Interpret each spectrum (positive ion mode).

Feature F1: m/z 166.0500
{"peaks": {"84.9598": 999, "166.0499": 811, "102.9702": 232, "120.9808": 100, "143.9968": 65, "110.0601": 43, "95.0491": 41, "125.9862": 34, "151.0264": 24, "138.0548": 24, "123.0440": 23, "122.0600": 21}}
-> Likely calcium adduct ion: CaC2H12N3O3+. Estimated probability 0.59. Observed at 4.0 min.

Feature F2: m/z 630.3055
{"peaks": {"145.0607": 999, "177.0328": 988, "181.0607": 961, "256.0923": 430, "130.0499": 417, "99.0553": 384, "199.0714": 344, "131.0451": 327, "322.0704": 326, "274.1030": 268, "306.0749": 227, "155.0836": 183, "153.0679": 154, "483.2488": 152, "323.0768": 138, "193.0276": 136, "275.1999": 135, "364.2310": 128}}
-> Best ion formula, uncertain: C29H48N3O10S+. Estimated probability 0.63. Observed at 4.1 min.
Fragment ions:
  99.0553 = C4H7N2O+
  130.0499 = C5H8NO3+
  131.0451 = C4H7N2O3+
  145.0607 = C5H9N2O3+
  181.0607 = C8H9N2O3+
  199.0714 = C8H11N2O4+
  256.0923 = C10H14N3O5+
  274.1030 = C10H16N3O6+
  275.1999 = C18H27O2+
  483.2488 = C27H35N2O6+

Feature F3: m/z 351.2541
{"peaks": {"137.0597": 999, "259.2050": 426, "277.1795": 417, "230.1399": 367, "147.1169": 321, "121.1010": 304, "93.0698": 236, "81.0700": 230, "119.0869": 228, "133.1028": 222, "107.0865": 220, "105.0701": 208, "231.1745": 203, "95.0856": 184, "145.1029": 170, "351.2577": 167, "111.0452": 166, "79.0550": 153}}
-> Tentatively the lipid MG 18:4 (C21H34O4, [M+H]+). Estimated probability 0.52. Observed at 4.1 min.
Fragment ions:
  79.0550 = C6H7+
  81.0700 = C6H9+
  93.0698 = C7H9+
  95.0856 = C7H11+
  105.0701 = C8H9+
  107.0865 = C8H11+
  121.1010 = C9H13+
  137.0597 = C8H9O2+
  147.1169 = C11H15+
  231.1745 = C16H23O+
  259.2050 = C18H27O+
  277.1795 = C17H25O3+

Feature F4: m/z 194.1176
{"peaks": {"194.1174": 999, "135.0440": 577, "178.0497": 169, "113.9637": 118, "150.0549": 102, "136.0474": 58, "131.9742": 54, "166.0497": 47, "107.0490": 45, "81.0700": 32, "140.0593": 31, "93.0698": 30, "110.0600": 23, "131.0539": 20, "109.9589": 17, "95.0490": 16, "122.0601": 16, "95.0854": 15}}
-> C11H16NO2+; most likely C11H15NO2 as [M+H]+. No structure assigned. Estimated probability 0.73. Observed at 4.1 min.
Fragment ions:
  81.0700 = C6H9+
  93.0698 = C7H9+
  107.0490 = C7H7O+
  135.0440 = C8H7O2+
  150.0549 = C8H8NO2+
  194.1174 = C11H16NO2+ (precursor)

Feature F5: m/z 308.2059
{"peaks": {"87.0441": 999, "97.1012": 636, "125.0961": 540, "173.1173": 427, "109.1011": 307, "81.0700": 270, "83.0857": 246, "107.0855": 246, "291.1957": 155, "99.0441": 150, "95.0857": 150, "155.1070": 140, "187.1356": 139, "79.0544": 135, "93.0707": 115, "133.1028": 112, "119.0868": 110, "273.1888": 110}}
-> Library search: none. Formula candidates: C14H30NO6+ 0.47. By mass alone: 109.1011 C8H13+, 107.0855 C8H11+, 97.1012 C7H13+, 95.0857 C7H11+, 93.0707 C7H9+, 87.0441 C4H7O2+, 83.0857 C6H11+, 81.0700 C6H9+, 79.0544 C6H7+. Observed at 4.1 min.

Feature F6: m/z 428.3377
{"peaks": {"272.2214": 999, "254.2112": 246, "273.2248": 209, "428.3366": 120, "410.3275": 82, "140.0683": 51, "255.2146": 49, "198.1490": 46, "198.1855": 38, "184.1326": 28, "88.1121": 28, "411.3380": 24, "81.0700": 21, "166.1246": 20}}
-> Best ion formula, uncertain: C24H46NO5+. This scan alone may not settle the call. Estimated probability 0.84. Observed at 4.1 min.
Fragment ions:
  198.1490 = C11H20NO2+
  254.2112 = C15H28NO2+
  272.2214 = C15H30NO3+
  410.3275 = C24H44NO4+
  428.3366 = C24H46NO5+ (precursor)

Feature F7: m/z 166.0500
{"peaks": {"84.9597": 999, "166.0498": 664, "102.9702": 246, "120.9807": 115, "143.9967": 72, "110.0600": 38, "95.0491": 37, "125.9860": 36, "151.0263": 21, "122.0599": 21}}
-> Likely calcium adduct ion: CaC2H12N3O3+. Estimated probability 0.59. Observed at 4.1 min.

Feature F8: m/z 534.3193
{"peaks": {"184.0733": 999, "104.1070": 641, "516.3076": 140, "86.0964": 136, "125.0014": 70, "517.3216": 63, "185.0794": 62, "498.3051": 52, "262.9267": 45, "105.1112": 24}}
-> Probably PC 18:2, C26H48NO8P, as [M+H]+. Estimated probability 0.87. Observed at 4.2 min.
Fragment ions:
  86.0964 = C5H12N+
  104.1070 = C5H14NO+
  184.0733 = C5H15NO4P+
  516.3076 = C26H47NO7P+

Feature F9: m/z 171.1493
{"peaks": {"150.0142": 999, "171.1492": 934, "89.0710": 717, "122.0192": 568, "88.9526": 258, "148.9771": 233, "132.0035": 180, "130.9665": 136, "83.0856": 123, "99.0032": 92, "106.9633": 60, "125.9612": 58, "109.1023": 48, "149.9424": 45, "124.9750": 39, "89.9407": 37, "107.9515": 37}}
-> Best ion formula, uncertain: C9H19N2O+. Possibly formed in the source. Much of the strong signal is not assigned to this ion. Observed at 4.2 min.

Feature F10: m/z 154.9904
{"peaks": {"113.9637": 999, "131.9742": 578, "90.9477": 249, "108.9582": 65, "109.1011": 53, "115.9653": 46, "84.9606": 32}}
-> Reads as inorganic or metal-containing ion. Estimated probability 0.80. Observed at 4.2 min.

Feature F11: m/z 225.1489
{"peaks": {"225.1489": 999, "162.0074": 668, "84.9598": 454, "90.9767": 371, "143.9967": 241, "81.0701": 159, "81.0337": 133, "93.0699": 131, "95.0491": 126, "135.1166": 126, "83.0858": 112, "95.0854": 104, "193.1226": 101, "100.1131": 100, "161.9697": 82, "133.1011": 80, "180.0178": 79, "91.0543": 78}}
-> C13H21O3+; most likely C13H20O3 as [M+H]+. No structure assigned. Observed at 4.2 min.

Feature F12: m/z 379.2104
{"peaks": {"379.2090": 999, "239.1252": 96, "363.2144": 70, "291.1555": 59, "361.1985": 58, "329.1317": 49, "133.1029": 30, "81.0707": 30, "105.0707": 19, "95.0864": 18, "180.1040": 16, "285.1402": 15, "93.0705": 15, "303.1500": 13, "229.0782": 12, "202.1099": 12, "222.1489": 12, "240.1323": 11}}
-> Best ion formula, uncertain: C19H32NaO6+. This ion alone may not settle the call. Estimated probability 0.56. Observed at 4.2 min.
Fragment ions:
  81.0707 = C6H9+
  93.0705 = C7H9+
  95.0864 = C7H11+
  105.0707 = C8H9+
  239.1252 = C11H20NaO4+
  291.1555 = C15H24NaO4+
  361.1985 = C19H30NaO5+
  379.2090 = C19H32NaO6+ (precursor)

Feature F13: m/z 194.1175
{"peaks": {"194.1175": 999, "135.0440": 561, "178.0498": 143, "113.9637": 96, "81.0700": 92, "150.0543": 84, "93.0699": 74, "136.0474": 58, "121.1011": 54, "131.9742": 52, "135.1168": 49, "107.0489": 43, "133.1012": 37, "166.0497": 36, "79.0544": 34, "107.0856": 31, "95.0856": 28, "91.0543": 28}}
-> C11H16NO2+; most likely C11H15NO2 as [M+H]+. No structure assigned. Estimated probability 0.71. Observed at 4.2 min.
Fragment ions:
  79.0544 = C6H7+
  81.0700 = C6H9+
  91.0543 = C7H7+
  93.0699 = C7H9+
  95.0856 = C7H11+
  107.0489 = C7H7O+
  107.0856 = C8H11+
  121.1011 = C9H13+
  133.1012 = C10H13+
  135.0440 = C8H7O2+
  135.1168 = C10H15+
  150.0543 = C8H8NO2+
  194.1175 = C11H16NO2+ (precursor)

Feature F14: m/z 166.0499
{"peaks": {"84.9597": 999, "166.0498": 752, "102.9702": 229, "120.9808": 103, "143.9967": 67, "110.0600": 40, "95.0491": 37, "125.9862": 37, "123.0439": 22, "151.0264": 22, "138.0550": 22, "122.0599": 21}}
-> Likely calcium adduct ion: CaC2H12N3O3+. Estimated probability 0.59. Observed at 4.2 min.

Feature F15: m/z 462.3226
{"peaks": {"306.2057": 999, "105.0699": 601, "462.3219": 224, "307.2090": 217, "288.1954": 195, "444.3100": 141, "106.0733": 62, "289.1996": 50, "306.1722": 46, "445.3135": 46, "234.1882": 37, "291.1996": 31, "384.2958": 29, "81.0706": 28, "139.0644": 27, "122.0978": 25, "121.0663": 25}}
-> Best ion formula, uncertain: C27H44NO5+. This scan alone may not settle the call. Estimated probability 0.68. Observed at 4.3 min.
Fragment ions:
  105.0699 = C8H9+
  288.1954 = C18H26NO2+
  306.2057 = C18H28NO3+
  444.3100 = C27H42NO4+
  462.3219 = C27H44NO5+ (precursor)

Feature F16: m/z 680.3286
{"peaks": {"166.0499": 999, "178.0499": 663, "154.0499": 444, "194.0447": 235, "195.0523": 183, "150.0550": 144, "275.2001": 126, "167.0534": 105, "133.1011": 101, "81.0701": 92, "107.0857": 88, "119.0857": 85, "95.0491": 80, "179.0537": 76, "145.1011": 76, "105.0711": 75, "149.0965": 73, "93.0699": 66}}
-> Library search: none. No formula scored well. By mass alone: 149.0965 C10H13O+, 145.1011 C11H13+, 133.1011 C10H13+, 119.0857 C9H11+, 107.0857 C8H11+, 93.0699 C7H9+, 81.0701 C6H9+. Observed at 4.3 min.

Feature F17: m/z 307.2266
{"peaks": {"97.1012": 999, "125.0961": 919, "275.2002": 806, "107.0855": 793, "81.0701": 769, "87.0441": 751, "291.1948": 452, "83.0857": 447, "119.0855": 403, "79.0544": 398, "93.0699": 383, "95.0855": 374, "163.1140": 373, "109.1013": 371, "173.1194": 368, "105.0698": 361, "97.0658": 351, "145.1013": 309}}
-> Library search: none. No formula scored well. Precursor loses CH4O to 275.2002. By mass alone: 145.1013 C11H13+, 119.0855 C9H11+, 109.1013 C8H13+, 107.0855 C8H11+, 105.0698 C8H9+, 97.1012 C7H13+, 95.0855 C7H11+, 93.0699 C7H9+, 87.0441 C4H7O2+, 83.0857 C6H11+, 81.0701 C6H9+, 79.0544 C6H7+. Observed at 4.3 min.

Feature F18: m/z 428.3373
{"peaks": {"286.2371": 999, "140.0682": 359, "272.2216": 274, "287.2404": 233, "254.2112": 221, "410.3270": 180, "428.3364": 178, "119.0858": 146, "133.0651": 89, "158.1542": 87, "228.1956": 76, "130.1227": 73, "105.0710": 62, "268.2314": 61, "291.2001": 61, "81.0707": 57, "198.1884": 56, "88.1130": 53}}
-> Best ion formula, uncertain: C24H46NO5+. Estimated probability 0.51. Observed at 4.3 min.
Fragment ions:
  81.0707 = C6H9+
  88.1130 = C5H14N+
  119.0858 = C9H11+
  130.1227 = C7H16NO+
  133.0651 = C9H9O+
  158.1542 = C9H20NO+
  228.1956 = C13H26NO2+
  254.2112 = C15H28NO2+
  272.2216 = C15H30NO3+
  286.2371 = C16H32NO3+
  410.3270 = C24H44NO4+
  428.3364 = C24H46NO5+ (precursor)

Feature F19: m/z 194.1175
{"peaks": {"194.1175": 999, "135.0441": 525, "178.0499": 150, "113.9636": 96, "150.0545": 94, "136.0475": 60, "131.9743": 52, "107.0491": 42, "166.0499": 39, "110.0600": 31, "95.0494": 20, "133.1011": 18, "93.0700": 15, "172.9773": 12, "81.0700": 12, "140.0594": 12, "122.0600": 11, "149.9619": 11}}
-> C11H16NO2+; most likely C11H15NO2 as [M+H]+. No structure assigned. Estimated probability 0.73. Observed at 4.3 min.
Fragment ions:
  107.0491 = C7H7O+
  110.0600 = C6H8NO+
  135.0441 = C8H7O2+
  150.0545 = C8H8NO2+
  194.1175 = C11H16NO2+ (precursor)

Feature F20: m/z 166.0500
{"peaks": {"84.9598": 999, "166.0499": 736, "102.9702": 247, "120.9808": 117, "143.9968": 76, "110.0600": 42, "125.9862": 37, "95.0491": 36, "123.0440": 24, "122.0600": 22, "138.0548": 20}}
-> Likely calcium adduct ion: CaC2H12N3O3+. Estimated probability 0.59. Observed at 4.4 min.

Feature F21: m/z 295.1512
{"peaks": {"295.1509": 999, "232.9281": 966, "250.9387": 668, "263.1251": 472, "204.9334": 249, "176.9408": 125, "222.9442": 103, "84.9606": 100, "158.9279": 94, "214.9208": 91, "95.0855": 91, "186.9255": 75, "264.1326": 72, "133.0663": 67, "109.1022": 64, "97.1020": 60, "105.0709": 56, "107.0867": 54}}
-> C14H24NaO5+; most likely C14H24O5 as [M+Na]+. No structure assigned. Much of the strong signal is not assigned to this ion. Observed at 4.4 min.

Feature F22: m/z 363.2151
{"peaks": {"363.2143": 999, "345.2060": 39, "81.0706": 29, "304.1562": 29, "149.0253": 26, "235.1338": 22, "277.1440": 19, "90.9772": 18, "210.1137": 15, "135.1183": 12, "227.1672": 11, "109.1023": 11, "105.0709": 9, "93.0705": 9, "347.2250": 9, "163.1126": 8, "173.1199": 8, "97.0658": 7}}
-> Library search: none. No formula scored well. Precursor loses H2O to 345.2060. By mass alone: 163.1126 C11H15O+, 93.0705 C7H9+, 81.0706 C6H9+. Observed at 4.4 min.

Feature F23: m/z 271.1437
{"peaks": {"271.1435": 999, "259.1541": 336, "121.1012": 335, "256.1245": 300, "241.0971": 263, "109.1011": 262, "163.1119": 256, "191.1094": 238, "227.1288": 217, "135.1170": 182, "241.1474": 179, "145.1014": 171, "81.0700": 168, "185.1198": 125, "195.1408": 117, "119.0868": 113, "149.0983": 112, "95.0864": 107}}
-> C16H19N2O2+; most likely C16H18N2O2 as [M+H]+. No structure assigned. This scan alone may not settle the call. Estimated probability 0.84. Observed at 4.4 min.
Fragment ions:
  81.0700 = C6H9+
  95.0864 = C7H11+
  109.1011 = C8H13+
  121.1012 = C9H13+
  135.1170 = C10H15+
  145.1014 = C11H13+
  163.1119 = C11H15O+
  185.1198 = C13H15N+•
  241.0971 = C14H13N2O2+
  271.1435 = C16H19N2O2+ (precursor)

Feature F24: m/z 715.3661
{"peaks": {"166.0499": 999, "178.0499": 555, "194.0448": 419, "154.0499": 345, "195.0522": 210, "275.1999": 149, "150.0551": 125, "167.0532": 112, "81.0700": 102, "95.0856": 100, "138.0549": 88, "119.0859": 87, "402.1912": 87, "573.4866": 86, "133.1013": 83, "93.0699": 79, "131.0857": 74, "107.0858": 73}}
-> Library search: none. No formula scored well. By mass alone: 133.1013 C10H13+, 131.0857 C10H11+, 119.0859 C9H11+, 107.0858 C8H11+, 95.0856 C7H11+, 93.0699 C7H9+, 81.0700 C6H9+. Observed at 4.4 min.

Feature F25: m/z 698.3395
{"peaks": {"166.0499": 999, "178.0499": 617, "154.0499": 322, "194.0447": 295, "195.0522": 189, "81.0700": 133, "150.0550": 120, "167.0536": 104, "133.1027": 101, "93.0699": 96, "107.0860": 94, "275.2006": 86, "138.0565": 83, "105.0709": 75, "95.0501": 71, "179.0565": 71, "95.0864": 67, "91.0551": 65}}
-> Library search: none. No formula scored well. By mass alone: 107.0860 C8H11+, 95.0864 C7H11+, 95.0501 C6H7O+, 93.0699 C7H9+, 91.0551 C7H7+, 81.0700 C6H9+. Observed at 4.4 min.

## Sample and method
Species: Zea mays with Bacillus subtilis
Instrument: Q-Exactive
Study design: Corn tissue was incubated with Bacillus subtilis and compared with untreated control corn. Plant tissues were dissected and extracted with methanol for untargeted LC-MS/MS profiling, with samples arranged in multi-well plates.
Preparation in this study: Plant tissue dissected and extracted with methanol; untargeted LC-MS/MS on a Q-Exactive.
Extract: methanol
Treatment: Bacillus subtilis inoculation
Material: corn plant tissue
Data set: Corn-Bacillus Interaction V
Tags: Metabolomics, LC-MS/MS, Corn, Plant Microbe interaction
